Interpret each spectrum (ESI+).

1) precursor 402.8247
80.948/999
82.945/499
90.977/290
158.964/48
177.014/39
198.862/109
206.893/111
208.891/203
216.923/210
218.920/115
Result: Reads as inorganic or metal-containing ion. It comes off at 17 s.

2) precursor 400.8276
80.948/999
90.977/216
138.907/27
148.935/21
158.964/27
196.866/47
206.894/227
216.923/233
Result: Reads as inorganic or metal-containing ion. It comes off at 18 s.

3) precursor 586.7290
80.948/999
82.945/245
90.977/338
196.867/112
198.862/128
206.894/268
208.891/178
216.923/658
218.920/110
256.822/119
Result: Reads as inorganic or metal-containing ion. It comes off at 18 s.

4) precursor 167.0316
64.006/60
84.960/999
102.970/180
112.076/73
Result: Best ion formula, uncertain: C6H8NaO4+. It comes off at 19 s.

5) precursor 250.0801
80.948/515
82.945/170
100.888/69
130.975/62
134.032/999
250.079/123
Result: Tentatively Deoxycytidine, N=c1ccn(C2CC(O)C(CO)O2)c(O)n1 or a related isomer (C9H13N3O4, [M+Na]+). It comes off at 19 s.
Annotated peaks: 134.032 C4H5N3NaO+; 250.079 C9H13N3NaO4+ precursor
Ranked candidates for C9H13N3O4 [M+Na]+: Deoxycytidine, N=c1ccn(C2CC(O)C(CO)O2)c(O)n1, p=44%; none of these, p=56%

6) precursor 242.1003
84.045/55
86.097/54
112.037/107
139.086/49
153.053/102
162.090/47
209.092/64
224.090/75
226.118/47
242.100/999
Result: [M+Na]+ of C9H17NO5; probably pantothenic acid, CC(C)(CO)C(O)C(=O)NCCC(=O)O or a near isomer. It comes off at 34 s.
Annotated peaks: 84.045 C4H6NO+; 86.097 C5H12N+; 112.037 C3H7NNaO2+; 153.053 C6H10NaO3+; 224.090 C9H15NNaO4+; 242.100 C9H17NNaO5+ precursor
Ranked candidates for C9H17NO5 [M+Na]+: pantothenic acid, CC(C)(CO)C(O)C(=O)NCCC(=O)O, p=42%; none of these, p=58%

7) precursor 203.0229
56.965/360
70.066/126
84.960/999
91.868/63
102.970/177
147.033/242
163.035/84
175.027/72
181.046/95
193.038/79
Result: Probably not a sample metabolite as such: calcium adduct ion, CaC6H11O5+. It comes off at 45 s.

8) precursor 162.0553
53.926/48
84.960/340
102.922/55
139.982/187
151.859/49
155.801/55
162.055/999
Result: Composition C9H8NO2+; not identified further. This scan alone may not settle the call. It comes off at 105 s.

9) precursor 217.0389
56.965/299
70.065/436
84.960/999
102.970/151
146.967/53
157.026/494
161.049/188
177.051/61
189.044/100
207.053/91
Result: Probably not a sample metabolite as such: calcium adduct ion, CaC8H12NO2Na+. It comes off at 114 s.

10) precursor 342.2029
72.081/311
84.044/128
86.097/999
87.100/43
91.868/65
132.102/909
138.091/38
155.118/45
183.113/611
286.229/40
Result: C16H28N3O5+; most likely C16H27N3O5 as [M+H]+. No structure assigned. Likely class: Carboxylic acids and derivatives. It comes off at 127 s.
Annotated peaks: 72.081 C4H10N+; 84.044 C4H6NO+; 86.097 C5H12N+; 132.102 C6H14NO2+; 155.118 C8H15N2O+; 183.113 C9H15N2O2+
Ranked candidates for C16H27N3O5 [M+H]+: CC(C)CC(NC(=O)C(NC(=O)C1CCC(=O)N1)C(C)C)C(=O)O (in silico), p=9%; CCC(C)C(NC(=O)C(NC(=O)C1CCC(=O)N1)C(C)C)C(=O)O (in silico), p=4%; none of these, p=87%

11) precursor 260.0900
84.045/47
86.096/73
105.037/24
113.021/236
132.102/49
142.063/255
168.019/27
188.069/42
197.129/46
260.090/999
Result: [M+Na]+ of C12H15NO4, probably N-lactoyl-phenylalanine, CC(O)C(=O)NC(Cc1ccccc1)C(=O)O. Likely class: Carboxylic acids and derivatives. It comes off at 174 s.
Annotated peaks: 84.045 C4H6NO+; 86.096 C5H12N+; 113.021 C3H6NaO3+; 142.063 C8H9NNa+; 188.069 C9H11NNaO2+; 260.090 C12H15NNaO4+ precursor
Ranked candidates for C12H15NO4 [M+Na]+: N-lactoyl-phenylalanine, CC(O)C(=O)NC(Cc1ccccc1)C(=O)O, p=90%; none of these, p=10%

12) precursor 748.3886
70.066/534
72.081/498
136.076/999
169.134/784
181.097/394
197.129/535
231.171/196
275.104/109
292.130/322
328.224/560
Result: Tentatively CC(C)CC(NC(=O)C(NC(=O)C1CCCN1C(=O)C(CCC(=O)O)NC(=O)C(CCC(N)=O)NC(=O)C(N)Cc1ccc(O)cc1)C(C)C)C(=O)O or a related isomer (C35H53N7O11, [M+H]+). Likely class: Carboxylic acids and derivatives. It comes off at 180 s.
Annotated peaks: 70.066 C4H8N+; 72.081 C4H10N+; 136.076 C8H10NO+; 169.134 C9H17N2O+; 181.097 C9H13N2O2+; 197.129 C10H17N2O2+; 231.171 C11H23N2O3+; 275.104 C15H11N6+; 292.130 C14H18N3O4+
Ranked candidates for C35H53N7O11 [M+H]+: CC(C)CC(NC(=O)C(NC(=O)C1CCCN1C(=O)C(CCC(=O)O)NC(=O)C(CCC(N)=O)NC(=O)C(N)Cc1ccc(O)cc1)C(C)C)C(=O)O, p=54%; none of these, p=46%

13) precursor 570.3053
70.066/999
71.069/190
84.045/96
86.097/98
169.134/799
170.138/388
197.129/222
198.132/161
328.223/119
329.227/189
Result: No annotation. It comes off at 186 s.

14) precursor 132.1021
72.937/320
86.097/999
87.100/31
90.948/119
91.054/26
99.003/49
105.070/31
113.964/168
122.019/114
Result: Tentatively Leucine, CC(C)CC(N)C(=O)O or a related isomer (C6H13NO2, [M+H]+). Likely class: Carboxylic acids and derivatives. It comes off at 207 s.
Annotated peaks: 86.097 C5H12N+
Ranked candidates for C6H13NO2 [M+H]+: Leucine, CC(C)CC(N)C(=O)O, p=66%; Isoleucine, CCC(C)C(N)C(=O)O, p=6%; none of these, p=28%

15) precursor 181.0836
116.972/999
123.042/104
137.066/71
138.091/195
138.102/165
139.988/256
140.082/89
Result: Unassigned. It comes off at 707 s.

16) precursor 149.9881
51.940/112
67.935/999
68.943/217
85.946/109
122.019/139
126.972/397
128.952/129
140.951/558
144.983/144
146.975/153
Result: Reads as inorganic or metal-containing ion. It comes off at 721 s.

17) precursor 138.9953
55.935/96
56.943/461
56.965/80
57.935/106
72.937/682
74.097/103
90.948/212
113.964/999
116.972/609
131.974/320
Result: Reads as inorganic or metal-containing ion. It comes off at 728 s.

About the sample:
Sample origin: Pseudomonas psychrophila
MS platform: Q Exactive
Preparation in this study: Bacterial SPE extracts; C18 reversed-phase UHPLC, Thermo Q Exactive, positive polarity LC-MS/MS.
Sample metadata: method: C18 RP, positive, Q Exactive
Dataset: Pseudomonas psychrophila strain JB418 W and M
